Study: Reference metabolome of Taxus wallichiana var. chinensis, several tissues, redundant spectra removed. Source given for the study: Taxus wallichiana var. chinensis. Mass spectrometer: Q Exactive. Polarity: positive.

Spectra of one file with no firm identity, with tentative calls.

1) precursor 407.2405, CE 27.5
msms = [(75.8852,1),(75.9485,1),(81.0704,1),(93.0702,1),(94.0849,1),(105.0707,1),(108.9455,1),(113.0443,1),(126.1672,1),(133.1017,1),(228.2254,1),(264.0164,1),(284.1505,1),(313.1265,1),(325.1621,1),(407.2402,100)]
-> Best ion formula, uncertain: C21H36NaO6+.

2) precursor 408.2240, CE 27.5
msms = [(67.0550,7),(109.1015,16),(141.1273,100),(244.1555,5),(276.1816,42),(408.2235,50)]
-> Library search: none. Candidate ion formulas, none certain: C18H34NO9+ (score 0.10, explains 62%). Losses from the precursor: C5H8O4 to 276.1816. Fragments with one fitting formula: 141.1273 C9H17O+, 109.1015 C8H13+.

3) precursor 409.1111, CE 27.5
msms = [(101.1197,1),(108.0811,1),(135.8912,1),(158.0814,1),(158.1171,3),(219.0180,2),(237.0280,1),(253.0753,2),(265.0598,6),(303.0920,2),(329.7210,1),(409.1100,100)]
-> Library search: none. Formula: undetermined. Fragments with one fitting formula: 158.0814 C7H12NO3+, 108.0811 C7H10N+.

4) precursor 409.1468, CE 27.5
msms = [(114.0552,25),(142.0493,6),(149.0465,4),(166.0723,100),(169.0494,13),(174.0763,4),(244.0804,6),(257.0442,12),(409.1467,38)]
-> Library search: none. Candidate ion formulas, none certain: C16H21N6O7+ (score 0.39, explains 84%). Fragments with one fitting formula: 166.0723 C6H8N5O+, 114.0552 C5H8NO2+.

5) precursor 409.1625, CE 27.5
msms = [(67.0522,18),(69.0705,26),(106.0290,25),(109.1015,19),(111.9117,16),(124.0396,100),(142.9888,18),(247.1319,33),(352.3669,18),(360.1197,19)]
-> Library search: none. Formula: undetermined. Fragments with one fitting formula: 124.0396 C6H6NO2+, 109.1015 C8H13+.

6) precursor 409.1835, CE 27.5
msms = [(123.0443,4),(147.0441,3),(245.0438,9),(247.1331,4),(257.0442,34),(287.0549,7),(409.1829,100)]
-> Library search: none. Formula: undetermined. Fragments with one fitting formula: 123.0443 C7H7O2+.

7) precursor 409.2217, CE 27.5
msms = [(93.0704,13,"C7H9+"),(95.0858,13,"C7H11+"),(105.0706,17,"C8H9+"),(107.0859,24,"C8H11+"),(109.0653,15,"C7H9O+"),(123.0805,17,"C8H11O+"),(131.0856,11,"C10H11+"),(135.0803,17,"C9H11O+"),(143.0857,15,"C11H11+"),(145.1012,12,"C11H13+"),(159.0806,11,"C11H11O+"),(159.1167,13,"C12H15+"),(161.0962,14,"C11H13O+"),(169.1013,13,"C13H13+"),(171.1167,11,"C13H15+"),(173.0966,16,"C12H13O+"),(187.1118,14,"C13H15O+"),(257.0439,34),(313.1794,13,"C20H25O3+ (loss of C2H8O4)"),(331.1903,100,"C20H27O4+ (loss of C2H6O3)"),(391.2121,16,"C22H31O6+ (loss of H2O)"),(409.2231,57,"precursor")]
-> C22H33O7+; most likely C22H32O7 as [M+H]+. No structure assigned. Confidence 0.84.

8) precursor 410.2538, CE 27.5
msms = [(95.0862,25,"C7H11+"),(107.0859,15,"C8H11+"),(109.1016,9,"C8H13+"),(119.0857,16,"C9H11+"),(121.1014,20,"C9H13+"),(123.0805,23,"C8H11O+"),(133.1013,14,"C10H13+"),(143.0858,11,"C11H11+"),(145.1012,12,"C11H13+"),(149.0965,10,"C10H13O+"),(157.1015,12,"C12H13+"),(159.1169,10,"C12H15+"),(185.1330,14,"C14H17+"),(209.1322,13,"C16H17+"),(253.1589,14),(258.0479,12),(269.1901,20,"C19H25O+ (loss of C3H11NO5)"),(271.1692,100),(297.1845,19,"C20H25O2+ (loss of C2H11NO4)"),(315.1953,44,"C20H27O3+ (loss of C2H9NO3)"),(333.2058,17,"C20H29O4+ (loss of C2H7NO2)"),(410.2527,12,"precursor")]
-> C22H36NO6+; most likely C22H32O6 as [M+NH4]+. No structure assigned. Confidence 0.99.

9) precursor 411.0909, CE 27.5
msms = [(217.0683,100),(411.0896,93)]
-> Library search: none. Candidate ion formulas, none certain: C17H16N4NaO7+ (score 0.11, explains 94%).

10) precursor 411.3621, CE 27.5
msms = [(57.0710,6),(62.0170,6),(69.0706,13,"C5H9+"),(81.0705,26,"C6H9+"),(82.0119,8),(83.0866,7),(93.0703,11,"C7H9+"),(95.0862,28,"C7H11+"),(109.1015,12,"C8H13+"),(145.1008,9,"C11H13+"),(157.1008,11,"C12H13+"),(159.1164,14,"C12H15+"),(161.1325,9,"C12H17+"),(185.1321,7,"C14H17+"),(246.1227,7),(275.7355,8),(279.1960,7),(393.3530,14,"C29H45+ (loss of H2O)"),(411.3628,100,"precursor")]
-> C29H47O+; most likely C29H46O as [M+H]+. No structure assigned. Class: Steroids and steroid derivatives. Confidence 0.72.
Ranked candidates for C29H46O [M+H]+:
- 14% CCC(C=CC(C)C1CCC2C3CC(=O)C45CC4CCC5(C)C3CCC12C)C(C)C
- 14% 4alpha-methyl-5alpha-ergosta-8,14,24(28)-trien-3beta-ol, C=C(CCC(C)C1CC=C2C3=C(CCC21C)C1(C)CCC(O)C(C)C1CC3)C(C)C
- 12% alpha-Spinasterone, CCC(C=CC(C)C1CCC2C3=CCC4CC(=O)CCC4(C)C3CCC21C)C(C)C
- 8% 4,4-Dimethylcholesta-8,14,24-trienol, CC(C)=CCCC(C)C1CC=C2C3=C(CCC21C)C1(C)CCC(O)C(C)(C)C1CC3
- 3% CC(=O)C1CCC2(C)C(=CC=C3C2CCC2(C)C3CCC2C(C)CCCC(C)C)C1
- 49% something else

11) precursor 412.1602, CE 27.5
msms = [(81.0706,14,"C6H9+"),(85.0290,7,"C4H5O2+"),(85.0654,19,"C5H9O+"),(109.0652,6,"C7H9O+"),(124.0395,100,"C6H6NO2+"),(127.0753,10,"C7H11O2+"),(412.1602,6,"precursor")]
-> Best ion formula, uncertain: C19H26NO9+. Confidence 0.51.

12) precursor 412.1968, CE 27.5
msms = [(209.0964,5,"C15H13O+"),(219.0797,8,"C16H11O+ (loss of C4H19NO7)"),(222.0678,4),(233.0602,6),(237.0909,15),(239.0698,8),(253.0857,5),(259.0747,9),(263.1064,5,"C18H15O2+ (loss of C2H15NO6)"),(265.0859,97,"C17H13O3+ (loss of C3H17NO5)"),(267.1024,11,"C17H15O3+ (loss of C3H15NO5)"),(271.0963,32),(279.1019,20,"C18H15O3+ (loss of C2H15NO5)"),(285.1123,11,"C17H17O4+ (loss of C3H13NO4)"),(291.1015,12),(297.1121,100,"C18H17O4+ (loss of C2H13NO4)"),(299.1277,7,"C18H19O4+ (loss of C2H11NO4)"),(315.1239,10,"C18H19O5+ (loss of C2H11NO3)"),(323.1271,20,"C20H19O4+ (loss of H11NO4)"),(341.1384,88,"C20H21O5+ (loss of H9NO3)"),(359.1491,22,"C20H23O6+ (loss of 2 H2O + NH3)"),(377.1588,24,"C20H25O7+ (loss of H2O + NH3)")]
-> Best ion formula, uncertain: C20H30NO8+. Confidence 0.63.
Ranked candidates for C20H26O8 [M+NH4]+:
- 18% Abyssomicin Q, CC1CC(C)(O)C(=O)C2C(O)C3C(O)C4(C)OC25C(=C1O)C(=O)OC35CC4C
- 82% something else

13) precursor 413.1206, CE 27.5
msms = [(83.0500,2,"C5H7O+"),(131.0496,15,"C9H7O+"),(185.0573,23,"C10H10NaO2+"),(413.1204,100,"precursor")]
-> C20H22NaO8+; most likely C20H22O8 as [M+Na]+. No structure assigned. Confidence 0.71.

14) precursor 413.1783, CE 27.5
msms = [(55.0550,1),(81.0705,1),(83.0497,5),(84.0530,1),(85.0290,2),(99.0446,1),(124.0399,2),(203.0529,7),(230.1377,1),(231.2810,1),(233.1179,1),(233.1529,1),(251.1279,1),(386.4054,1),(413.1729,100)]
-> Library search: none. Formula: undetermined. Fragments with one fitting formula: 124.0399 C6H6NO2+, 99.0446 C5H7O2+, 83.0497 C5H7O+.

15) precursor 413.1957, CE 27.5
msms = [(105.0702,44,"C8H9+"),(119.0861,14,"C9H11+"),(121.0655,25,"C8H9O+"),(131.0854,72,"C10H11+"),(143.0857,31,"C11H11+"),(159.0812,46,"C11H11O+"),(161.0962,60,"C11H13O+"),(173.0966,22,"C12H13O+"),(181.1007,19,"C14H13+"),(195.1173,27,"C15H15+"),(223.1126,23,"C16H15O+ (loss of C8H14O5)"),(223.1480,14,"C17H19+ (loss of C7H10O6)"),(247.1487,13,"C19H19+ (loss of C5H10O6)"),(263.1451,14),(265.1578,50),(275.1434,13,"C20H19O+ (loss of C4H10O5)"),(281.1543,38,"C19H21O2+ (loss of C5H8O4)"),(293.1527,100),(311.1647,58,"C20H23O3+ (loss of C4H6O3)"),(353.1754,25,"C22H25O4+ (loss of C2H4O2)"),(371.1849,92,"C22H27O5+ (loss of C2H2O)"),(413.1960,92,"precursor")]
-> Composition C24H29O6+; not identified further. Confidence 0.96.

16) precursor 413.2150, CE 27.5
msms = [(69.0342,1,"C4H5O+"),(81.0706,1,"C6H9+"),(93.0705,1,"C7H9+"),(95.0857,1,"C7H11+"),(135.0810,1,"C9H11O+"),(138.0628,1),(203.0524,5,"C6H12NaO6+"),(233.1513,1,"C13H22NaO2+ (loss of C6H12O6)"),(251.1636,2,"C15H23O3+ (loss of C4H11NaO5)"),(378.1291,1),(392.0724,1),(413.2144,100,"precursor")]
-> C19H34NaO8+; most likely C19H34O8 as [M+Na]+. No structure assigned. Confidence 0.76.

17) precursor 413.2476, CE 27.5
msms = [(81.0704,5,"C6H9+"),(91.0548,6,"C7H7+"),(93.0705,5,"C7H9+"),(95.0860,7,"C7H11+"),(103.0546,18,"C8H7+"),(105.0701,5,"C8H9+"),(107.0859,5,"C8H11+"),(109.1016,4,"C8H13+"),(119.0854,6,"C9H11+"),(131.0493,100,"C9H7O+"),(155.0857,4,"C12H11+"),(159.1169,5,"C12H15+"),(169.1015,11,"C13H13+"),(181.1012,12,"C14H13+"),(195.1167,6,"C15H15+"),(209.1333,6,"C16H17+"),(223.1480,4,"C17H19+ (loss of C12H14O2)"),(265.1952,25,"C20H25+ (loss of C9H8O2)"),(267.1738,13,"C19H23O+ (loss of C10H10O)"),(413.2497,38,"precursor")]
-> C29H33O2+; most likely C29H32O2 as [M+H]+. No structure assigned. Confidence 0.70.

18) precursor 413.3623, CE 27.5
msms = [(55.0552,18,"C4H7+"),(57.0342,8,"C3H5O+"),(57.0708,21,"C4H9+"),(67.0550,8,"C5H7+"),(69.0707,30,"C5H9+"),(71.0863,14,"C5H11+"),(81.0705,15,"C6H9+"),(83.0863,24,"C6H11+"),(85.1015,6,"C6H13+"),(93.0702,7,"C7H9+"),(95.0857,13,"C7H11+"),(97.0652,3,"C6H9O+"),(97.1017,15,"C7H13+"),(107.0859,8,"C8H11+"),(109.1014,7,"C8H13+"),(111.0810,3,"C7H11O+"),(111.1171,2,"C8H15+"),(121.1012,8,"C9H13+"),(135.1168,5,"C10H15+"),(321.3142,6),(395.3507,9),(413.3626,100,"precursor")]
-> Composition C25H49O4+; not identified further. Confidence 1.00.

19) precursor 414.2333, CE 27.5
msms = [(57.0344,15,"C3H5O+"),(69.0343,71,"C4H5O+"),(85.0290,100,"C4H5O2+"),(87.0447,73,"C4H7O2+"),(97.0289,76,"C5H5O2+"),(99.0443,5,"C5H7O2+"),(109.0287,4,"C6H5O2+"),(115.0392,90,"C5H7O3+"),(127.0391,23,"C6H7O3+"),(133.0496,87,"C5H9O4+"),(145.0495,36,"C6H9O4+"),(150.0761,12,"C5H12NO4+"),(163.0602,16,"C6H11O5+"),(203.0347,6,"C11H7O4+"),(259.0811,12),(265.1643,5,"C12H25O6+ (loss of C5H11NO4)"),(295.1020,14)]
-> Tentatively hexyl 6-O-pentopyranosylhexopyranoside, CCCCCCOC1OC(COC2OCC(O)C(O)C2O)C(O)C(O)C1O or a related isomer (C17H32O10, [M+NH4]+). Confidence 0.60.
Ranked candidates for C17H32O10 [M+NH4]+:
- 60% hexyl 6-O-pentopyranosylhexopyranoside, CCCCCCOC1OC(COC2OCC(O)C(O)C2O)C(O)C(O)C1O
- 3% 1-Hexanol arabinosylglucoside, CCCCCCOC1OC(COC2OC(CO)C(O)C2O)C(O)C(O)C1O
- 37% something else

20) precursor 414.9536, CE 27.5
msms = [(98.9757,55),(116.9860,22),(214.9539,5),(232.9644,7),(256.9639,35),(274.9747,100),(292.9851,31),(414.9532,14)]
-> Reads as inorganic or metal-containing ion. Confidence 0.80.

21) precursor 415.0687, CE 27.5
msms = [(137.0597,100,"C8H9O2+"),(158.9738,10),(192.9945,6),(194.9739,4),(208.9896,10),(216.9789,8,"C5H8NaO4P2+ (loss of C10H14O4)"),(234.9894,28,"C5H10NaO5P2+ (loss of C10H12O3)"),(251.0003,5,"C9H10NaO3P2+ (loss of C6H12O5)"),(253.0163,8,"C9H12NaO3P2+ (loss of C6H10O5)"),(263.0000,4,"C10H10NaO3P2+ (loss of C5H12O5)"),(271.0261,5,"C9H14NaO4P2+ (loss of C6H8O4)"),(295.0263,5,"C11H14NaO4P2+ (loss of C4H8O4)"),(397.0575,9,"C15H20NaO7P2+ (loss of H2O)"),(415.0678,75,"precursor")]
-> Best ion formula, uncertain: C15H22NaO8P2+. Confidence 0.76.

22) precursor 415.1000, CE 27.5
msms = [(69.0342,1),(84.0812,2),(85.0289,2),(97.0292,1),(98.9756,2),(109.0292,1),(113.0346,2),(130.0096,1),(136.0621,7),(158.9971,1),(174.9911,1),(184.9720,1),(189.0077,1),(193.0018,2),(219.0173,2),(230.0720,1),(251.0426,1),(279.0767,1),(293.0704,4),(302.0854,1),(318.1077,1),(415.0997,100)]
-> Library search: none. Formula: undetermined. Fragments with one fitting formula: 136.0621 C5H6N5+, 113.0346 C4H5N2O2+, 85.0289 C4H5O2+, 84.0812 C5H10N+.
